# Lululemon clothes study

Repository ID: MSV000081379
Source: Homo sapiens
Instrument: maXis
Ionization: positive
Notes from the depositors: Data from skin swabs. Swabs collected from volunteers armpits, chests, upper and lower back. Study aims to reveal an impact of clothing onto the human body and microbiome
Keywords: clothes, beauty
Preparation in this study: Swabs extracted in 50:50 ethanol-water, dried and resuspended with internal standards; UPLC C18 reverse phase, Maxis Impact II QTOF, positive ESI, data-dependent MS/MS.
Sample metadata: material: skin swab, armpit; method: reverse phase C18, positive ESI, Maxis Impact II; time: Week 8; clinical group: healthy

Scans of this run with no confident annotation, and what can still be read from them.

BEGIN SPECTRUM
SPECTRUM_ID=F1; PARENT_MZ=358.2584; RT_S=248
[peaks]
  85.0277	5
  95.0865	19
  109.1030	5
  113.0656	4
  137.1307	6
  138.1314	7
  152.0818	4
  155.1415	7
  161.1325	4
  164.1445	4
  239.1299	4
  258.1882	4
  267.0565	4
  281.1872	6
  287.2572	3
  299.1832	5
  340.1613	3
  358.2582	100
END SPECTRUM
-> Best ion formula, uncertain: C19H36NO5+. A better scan would help confirm this.
Fragment ions: 85.0277 C4H5O2+; 95.0865 C7H11+; 109.1030 C8H13+; 137.1307 C10H17+; 155.1415 C10H19O+; 161.1325 C12H17+ loss of C7H19NO5; 164.1445 C11H18N+ loss of C8H18O5; 258.1882 C17H24NO+ loss of C2H12O4; 287.2572 C17H35O3+ loss of C2HNO2; 299.1832 C16H27O5+ loss of C3H9N; 358.2582 C19H36NO5+ (precursor)

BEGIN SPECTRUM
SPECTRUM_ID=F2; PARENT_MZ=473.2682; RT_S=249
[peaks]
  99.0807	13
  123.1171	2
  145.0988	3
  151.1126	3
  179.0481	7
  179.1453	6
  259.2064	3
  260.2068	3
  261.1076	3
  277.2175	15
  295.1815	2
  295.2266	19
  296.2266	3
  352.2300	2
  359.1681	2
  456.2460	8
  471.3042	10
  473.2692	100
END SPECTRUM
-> Losses from the precursor: NH3 to 456.2460.

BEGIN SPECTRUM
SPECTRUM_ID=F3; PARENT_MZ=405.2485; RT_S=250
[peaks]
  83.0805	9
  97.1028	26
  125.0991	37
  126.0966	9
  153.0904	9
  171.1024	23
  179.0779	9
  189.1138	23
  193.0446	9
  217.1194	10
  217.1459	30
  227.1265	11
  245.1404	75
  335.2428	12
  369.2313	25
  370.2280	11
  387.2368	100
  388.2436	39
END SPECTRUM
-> Best ion formula, uncertain: C20H37O8+.
Fragment ions: 97.1028 C7H13+; 153.0904 C9H13O2+; 171.1024 C9H15O3+; 189.1138 C9H17O4+; 217.1459 C11H21O4+ loss of C9H16O4; 227.1265 C12H19O4+ loss of C8H18O4; 245.1404 C12H21O5+ loss of C8H16O3; 335.2428 C17H35O6+ loss of C3H2O2; 369.2313 C20H33O6+ loss of 2 H2O; 387.2368 C20H35O7+ loss of H2O

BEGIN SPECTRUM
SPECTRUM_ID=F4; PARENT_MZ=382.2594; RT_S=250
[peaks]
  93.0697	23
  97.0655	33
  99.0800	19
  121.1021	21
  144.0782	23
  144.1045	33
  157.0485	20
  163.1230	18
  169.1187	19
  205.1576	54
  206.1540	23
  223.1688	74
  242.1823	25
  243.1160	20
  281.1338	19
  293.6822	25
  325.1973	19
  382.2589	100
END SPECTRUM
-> By mass alone: 121.1021 C9H13+.

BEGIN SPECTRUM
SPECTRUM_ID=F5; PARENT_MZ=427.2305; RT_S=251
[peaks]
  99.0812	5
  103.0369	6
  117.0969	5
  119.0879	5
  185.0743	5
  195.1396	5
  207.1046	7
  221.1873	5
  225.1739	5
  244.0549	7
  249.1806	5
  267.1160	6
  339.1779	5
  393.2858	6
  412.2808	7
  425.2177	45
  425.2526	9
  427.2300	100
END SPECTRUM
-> Composition C20H36NaO8+; not identified further. This ion alone may not settle the call.

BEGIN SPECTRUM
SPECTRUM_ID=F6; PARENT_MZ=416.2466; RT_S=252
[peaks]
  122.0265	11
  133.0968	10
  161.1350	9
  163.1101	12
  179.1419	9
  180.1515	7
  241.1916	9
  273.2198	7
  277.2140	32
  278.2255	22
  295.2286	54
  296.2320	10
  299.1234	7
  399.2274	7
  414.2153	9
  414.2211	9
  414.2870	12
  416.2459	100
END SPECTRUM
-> Likely formula C21H37NO5S ([M+H]+, ion C21H38NO5S+). A better scan would help confirm this.
Fragment ions: 122.0265 C3H8NO2S+; 161.1350 C9H21S+; 163.1101 C11H15O+; 179.1419 C12H19O+; 273.2198 C19H29O+ loss of C2H9NO4S; 277.2140 C18H29O2+ loss of C3H9NO3S; 295.2286 C18H31O3+ loss of C3H7NO2S; 416.2459 C21H38NO5S+ (precursor)

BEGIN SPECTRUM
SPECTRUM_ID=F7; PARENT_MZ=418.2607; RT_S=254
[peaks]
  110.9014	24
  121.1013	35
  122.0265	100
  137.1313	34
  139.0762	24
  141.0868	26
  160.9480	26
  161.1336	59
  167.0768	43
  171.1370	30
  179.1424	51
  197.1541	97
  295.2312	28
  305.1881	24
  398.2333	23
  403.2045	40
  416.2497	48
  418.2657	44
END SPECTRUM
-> Best ion formula, uncertain: C21H40NO5S+. A better scan would help confirm this.
Fragment ions: 121.1013 C9H13+; 122.0265 C3H8NO2S+; 137.1313 C10H17+; 139.0762 C8H11O2+; 161.1336 C12H17+; 171.1370 C10H19O2+; 179.1424 C12H19O+; 197.1541 C12H21O2+; 418.2657 C21H40NO5S+ (precursor)

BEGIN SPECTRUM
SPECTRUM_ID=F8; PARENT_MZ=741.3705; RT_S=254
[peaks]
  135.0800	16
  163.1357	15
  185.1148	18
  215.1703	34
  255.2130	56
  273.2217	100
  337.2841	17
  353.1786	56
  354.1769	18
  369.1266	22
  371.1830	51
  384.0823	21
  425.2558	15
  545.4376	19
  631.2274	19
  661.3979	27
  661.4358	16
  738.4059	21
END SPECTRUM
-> Best ion formula, uncertain: C38H61O10S2+. This ion alone may not settle the call.
Fragment ions: 135.0800 C9H11O+; 545.4376 C35H61O2S+ loss of C3O8S; 661.4358 C38H61O9+ loss of OS2

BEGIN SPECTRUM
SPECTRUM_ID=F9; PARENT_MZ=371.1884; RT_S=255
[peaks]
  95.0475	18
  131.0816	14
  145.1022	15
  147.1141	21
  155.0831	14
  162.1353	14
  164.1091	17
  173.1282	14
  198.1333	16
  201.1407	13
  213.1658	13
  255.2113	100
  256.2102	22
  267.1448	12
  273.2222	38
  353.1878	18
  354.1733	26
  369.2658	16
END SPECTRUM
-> Composition C19H31O5S+; not identified further. A better scan would help confirm this. Some main peaks are unassigned, so the spectrum may be mixed.

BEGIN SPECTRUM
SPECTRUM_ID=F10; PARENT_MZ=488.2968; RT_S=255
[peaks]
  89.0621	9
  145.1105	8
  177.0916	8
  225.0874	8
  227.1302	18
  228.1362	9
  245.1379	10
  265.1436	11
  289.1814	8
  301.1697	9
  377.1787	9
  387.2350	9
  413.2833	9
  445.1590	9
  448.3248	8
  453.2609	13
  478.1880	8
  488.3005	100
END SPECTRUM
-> [M+Na]+ of C26H43NO6; probably glycocholic acid, CC(CCC(=O)NCC(=O)O)C1CCC2C3C(O)CC4CC(O)CCC4(C)C3CC(O)C12C or a near isomer. Class: Steroids and steroid derivatives. This ion alone may not settle the call.
Fragment ions: 177.0916 C11H13O2+; 225.0874 C13H14NaO2+; 289.1814 C18H25O3+ loss of C8H18NNaO3; 488.3005 C26H43NNaO6+ (precursor)

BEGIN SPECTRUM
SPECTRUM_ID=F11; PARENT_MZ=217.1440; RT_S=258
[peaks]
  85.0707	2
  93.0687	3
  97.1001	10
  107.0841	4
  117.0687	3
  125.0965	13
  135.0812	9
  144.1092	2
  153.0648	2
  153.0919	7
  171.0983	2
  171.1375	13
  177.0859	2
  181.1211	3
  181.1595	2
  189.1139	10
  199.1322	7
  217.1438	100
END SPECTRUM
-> Tentatively azelaic acid monoethyl ester, CCOC(=O)CCCCCCCC(=O)O (C11H20O4, [M+H]+).
Structure candidates for C11H20O4 [M+H]+, most likely first: azelaic acid monoethyl ester, CCOC(=O)CCCCCCCC(=O)O 0.66; none of these 0.34
Fragment ions: 93.0687 C7H9+ loss of C4H12O4; 97.1001 C7H13+ loss of C4H8O4; 107.0841 C8H11+ loss of C3H10O4; 117.0687 C9H9+ loss of C2H12O4; 125.0965 C8H13O+ loss of C3H8O3; 135.0812 C9H11O+ loss of C2H10O3; 153.0919 C9H13O2+ loss of C2H8O2; 171.1375 C10H19O2+ loss of CH2O2; 181.1211 C11H17O2+ loss of 2 H2O; 189.1139 C9H17O4+ loss of C2H4; 199.1322 C11H19O3+ loss of H2O; 217.1438 C11H21O4+ (precursor)

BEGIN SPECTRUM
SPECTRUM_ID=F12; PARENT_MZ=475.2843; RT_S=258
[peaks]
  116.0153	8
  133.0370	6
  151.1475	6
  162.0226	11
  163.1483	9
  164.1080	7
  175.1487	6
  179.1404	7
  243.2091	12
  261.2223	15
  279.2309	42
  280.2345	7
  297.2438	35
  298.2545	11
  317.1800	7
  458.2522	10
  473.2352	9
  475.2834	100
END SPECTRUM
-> Best ion formula, uncertain: C23H43N2O6S+. A better scan would help confirm this.
Fragment ions: 116.0153 C4H6NOS+; 151.1475 C11H19+; 162.0226 C5H8NO3S+; 163.1483 C12H19+; 164.1080 C10H14NO+; 175.1487 C13H19+; 179.1404 C7H19N2O3+; 297.2438 C18H33O3+ loss of C5H10N2O3S; 317.1800 C16H29O4S+ loss of C7H14N2O2; 458.2522 C23H40NO6S+ loss of NH3; 475.2834 C23H43N2O6S+ (precursor)

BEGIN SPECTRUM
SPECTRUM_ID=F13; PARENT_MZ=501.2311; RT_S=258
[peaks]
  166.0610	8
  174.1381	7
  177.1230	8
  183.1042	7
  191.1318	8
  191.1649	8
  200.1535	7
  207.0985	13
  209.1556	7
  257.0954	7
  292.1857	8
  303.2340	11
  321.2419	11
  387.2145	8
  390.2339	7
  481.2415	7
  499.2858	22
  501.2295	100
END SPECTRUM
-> Best ion formula, uncertain: C22H38NaO11+. This ion alone may not settle the call.
Fragment ions: 177.1230 C10H18NaO+; 191.1649 C10H23O3+; 207.0985 C10H16NaO3+; 209.1556 C13H21O2+; 303.2340 C20H31O2+ loss of C2H7NaO9; 501.2295 C22H38NaO11+ (precursor)

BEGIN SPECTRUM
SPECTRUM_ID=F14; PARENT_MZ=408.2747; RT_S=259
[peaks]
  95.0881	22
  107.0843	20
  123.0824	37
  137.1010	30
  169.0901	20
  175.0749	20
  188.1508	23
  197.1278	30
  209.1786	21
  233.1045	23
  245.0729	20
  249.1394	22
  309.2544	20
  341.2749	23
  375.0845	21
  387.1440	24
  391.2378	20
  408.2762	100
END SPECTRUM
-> Best ion formula, uncertain: C23H38NO5+. A better scan would help confirm this. Some main peaks are unassigned, so the spectrum may be mixed.

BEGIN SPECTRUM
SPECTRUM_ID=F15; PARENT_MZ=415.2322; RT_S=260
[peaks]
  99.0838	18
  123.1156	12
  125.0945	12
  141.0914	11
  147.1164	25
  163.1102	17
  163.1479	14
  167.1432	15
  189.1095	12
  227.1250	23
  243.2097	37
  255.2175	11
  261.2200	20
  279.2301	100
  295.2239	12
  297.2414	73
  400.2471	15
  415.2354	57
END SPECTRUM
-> Composition C21H35O8+; not identified further. A better scan would help confirm this.
Fragment ions: 123.1156 C9H15+; 125.0945 C8H13O+; 141.0914 C8H13O2+; 147.1164 C11H15+; 163.1102 C11H15O+; 163.1479 C12H19+; 167.1432 C11H19O+; 243.2097 C18H27+ loss of C3H8O8; 261.2200 C18H29O+ loss of C3H6O7; 279.2301 C18H31O2+ loss of C3H4O6; 295.2239 C18H31O3+ loss of C3H4O5; 297.2414 C18H33O3+ loss of C3H2O5; 415.2354 C21H35O8+ (precursor)

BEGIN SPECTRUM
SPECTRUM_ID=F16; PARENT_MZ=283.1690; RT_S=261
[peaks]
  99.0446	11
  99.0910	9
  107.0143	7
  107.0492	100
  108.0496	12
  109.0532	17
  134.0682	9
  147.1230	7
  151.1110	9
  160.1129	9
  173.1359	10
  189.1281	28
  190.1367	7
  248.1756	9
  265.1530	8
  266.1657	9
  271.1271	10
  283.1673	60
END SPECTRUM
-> Best ion formula, uncertain: C19H23O2+.
Fragment ions: 99.0446 C5H7O2+ loss of C14H16; 107.0492 C7H7O+ loss of C12H16O; 151.1110 C10H15O+ loss of C9H8O; 189.1281 C13H17O+ loss of C6H6O; 283.1673 C19H23O2+ (precursor)

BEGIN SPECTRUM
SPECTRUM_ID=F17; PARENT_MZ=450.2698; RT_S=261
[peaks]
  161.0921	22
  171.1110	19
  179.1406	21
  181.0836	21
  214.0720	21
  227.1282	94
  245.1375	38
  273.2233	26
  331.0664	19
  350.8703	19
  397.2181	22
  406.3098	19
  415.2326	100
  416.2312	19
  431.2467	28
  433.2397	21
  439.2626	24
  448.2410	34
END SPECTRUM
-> Composition C21H40NO9+; not identified further. Class: Glycerolipids. A better scan would help confirm this.
Fragment ions: 214.0720 C9H12NO5+; 227.1282 C12H19O4+; 245.1375 C12H21O5+; 273.2233 C19H29O+ loss of C2H11NO8; 397.2181 C21H33O7+ loss of 2 H2O + NH3; 415.2326 C21H35O8+ loss of H2O + NH3; 416.2312 C20H34NO8+ loss of CH6O; 433.2397 C21H37O9+ loss of NH3

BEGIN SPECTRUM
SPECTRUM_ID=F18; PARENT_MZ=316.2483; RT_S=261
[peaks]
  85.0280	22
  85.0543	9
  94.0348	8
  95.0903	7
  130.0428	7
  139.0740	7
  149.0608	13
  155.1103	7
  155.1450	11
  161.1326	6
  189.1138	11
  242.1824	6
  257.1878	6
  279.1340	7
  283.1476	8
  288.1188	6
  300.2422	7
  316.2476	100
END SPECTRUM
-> Composition C17H34NO4+; not identified further. A better scan would help confirm this.

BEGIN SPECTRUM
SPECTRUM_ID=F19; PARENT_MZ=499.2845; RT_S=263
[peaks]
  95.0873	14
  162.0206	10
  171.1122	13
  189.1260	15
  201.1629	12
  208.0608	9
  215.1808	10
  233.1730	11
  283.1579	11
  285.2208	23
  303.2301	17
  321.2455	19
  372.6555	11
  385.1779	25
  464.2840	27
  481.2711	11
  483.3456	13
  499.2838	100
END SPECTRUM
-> Likely formula C25H42N2O6S ([M+H]+, ion C25H43N2O6S+). Class: Carboxylic acids and derivatives. A better scan would help confirm this.
Structure candidates for C25H42N2O6S [M+H]+, most likely first: CCCCCC(O)C(C=CC=CC=CCCCCCCC(=O)O)SCC(N)C(=O)NCC(=O)O (in silico) 0.07; Leukotriene D-3, CCCCCCCCC=CC=CC=CC(SCC(N)C(=O)NCC(=O)O)C(O)CCCC(=O)O 0.04; none of these 0.89
Fragment ions: 95.0873 C7H11+; 171.1122 C8H15N2O2+; 189.1260 C13H17O+; 201.1629 C15H21+; 208.0608 C10H10NO4+; 233.1730 C12H25O4+; 283.1579 C12H27O5S+; 385.1779 C18H29N2O5S+ loss of C7H14O; 481.2711 C25H41N2O5S+ loss of H2O; 499.2838 C25H43N2O6S+ (precursor)

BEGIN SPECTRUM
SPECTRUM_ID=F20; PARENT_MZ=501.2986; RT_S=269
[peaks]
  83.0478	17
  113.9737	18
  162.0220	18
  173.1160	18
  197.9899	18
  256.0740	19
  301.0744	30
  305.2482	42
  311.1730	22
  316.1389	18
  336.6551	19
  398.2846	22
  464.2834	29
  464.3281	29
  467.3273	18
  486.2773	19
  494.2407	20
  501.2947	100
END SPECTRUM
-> Best ion formula, uncertain: C25H45N2O6S+. A better scan would help confirm this.
Structure candidates for C25H44N2O6S [M+H]+, most likely first: CCCCCCCCCCC=CC=CC(SCC(N)C(=O)NCC(=O)O)C(O)CCCC(=O)O 0.26; none of these 0.74
Fragment ions: 83.0478 C5H7O+; 162.0220 C5H8NO3S+; 173.1160 C9H17O3+; 301.0744 C13H17O6S+; 501.2947 C25H45N2O6S+ (precursor)

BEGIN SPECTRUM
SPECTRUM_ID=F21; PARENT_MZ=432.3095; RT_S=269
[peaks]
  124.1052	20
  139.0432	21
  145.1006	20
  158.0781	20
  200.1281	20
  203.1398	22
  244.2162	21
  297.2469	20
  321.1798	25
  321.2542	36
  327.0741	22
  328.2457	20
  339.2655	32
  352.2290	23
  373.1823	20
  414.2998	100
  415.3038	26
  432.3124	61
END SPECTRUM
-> Best ion formula, uncertain: C26H42NO4+.
Fragment ions: 145.1006 C11H13+; 200.1281 C10H18NO3+; 321.2542 C24H33+ loss of C2H9NO4; 328.2457 C18H34NO4+ loss of C8H8; 339.2655 C24H35O+ loss of C2H7NO3; 352.2290 C23H30NO2+ loss of C3H12O2; 414.2998 C26H40NO3+ loss of H2O; 432.3124 C26H42NO4+ (precursor)

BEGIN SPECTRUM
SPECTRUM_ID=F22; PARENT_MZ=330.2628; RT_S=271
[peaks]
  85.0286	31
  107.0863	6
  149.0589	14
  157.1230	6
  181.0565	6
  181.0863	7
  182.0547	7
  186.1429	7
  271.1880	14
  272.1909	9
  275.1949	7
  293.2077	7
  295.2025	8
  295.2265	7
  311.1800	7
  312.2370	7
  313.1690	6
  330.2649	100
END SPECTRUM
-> Best ion formula, uncertain: C18H36NO4+.

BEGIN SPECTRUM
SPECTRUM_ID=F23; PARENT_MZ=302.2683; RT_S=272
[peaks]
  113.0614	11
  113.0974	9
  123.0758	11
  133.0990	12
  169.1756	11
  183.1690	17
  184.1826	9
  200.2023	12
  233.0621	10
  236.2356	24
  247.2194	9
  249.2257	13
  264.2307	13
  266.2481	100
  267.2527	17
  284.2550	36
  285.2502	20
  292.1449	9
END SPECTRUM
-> Best ion formula, uncertain: C17H36NO3+.

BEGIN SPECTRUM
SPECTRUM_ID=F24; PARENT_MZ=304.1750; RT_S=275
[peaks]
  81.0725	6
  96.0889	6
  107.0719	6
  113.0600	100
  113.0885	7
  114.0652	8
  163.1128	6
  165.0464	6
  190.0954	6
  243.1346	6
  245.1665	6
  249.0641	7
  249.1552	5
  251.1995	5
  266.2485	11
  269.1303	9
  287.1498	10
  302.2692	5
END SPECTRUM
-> Likely formula C14H22O6 ([M+NH4]+, ion C14H26NO6+). A better scan would help confirm this.
Structure candidates for C14H22O6 [M+NH4]+, most likely first: C=C(C)C(=O)OCCOCCOCCOC(=O)C(=C)C 0.45; CC=CC(=O)OCCOCCOCCOC(=O)C=CC 0.04; none of these 0.51
Fragment ions: 107.0719 C4H11O3+ loss of C10H15NO3; 113.0600 C6H9O2+ loss of C8H17NO4; 163.1128 C11H15O+ loss of C3H11NO5; 287.1498 C14H23O6+ loss of NH3

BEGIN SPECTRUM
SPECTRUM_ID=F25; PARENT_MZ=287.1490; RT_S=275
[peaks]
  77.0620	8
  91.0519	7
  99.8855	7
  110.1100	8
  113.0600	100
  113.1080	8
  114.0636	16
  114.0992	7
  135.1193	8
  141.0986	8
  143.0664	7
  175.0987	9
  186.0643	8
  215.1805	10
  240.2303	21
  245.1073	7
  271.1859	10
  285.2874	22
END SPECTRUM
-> Best ion formula, uncertain: C14H23O6+.
Structure candidates for C14H22O6 [M+H]+, most likely first: C=C(C)C(=O)OCCOCCOCCOC(=O)C(=C)C 0.45; none of these 0.55
Fragment ions: 113.0600 C6H9O2+ loss of C8H14O4
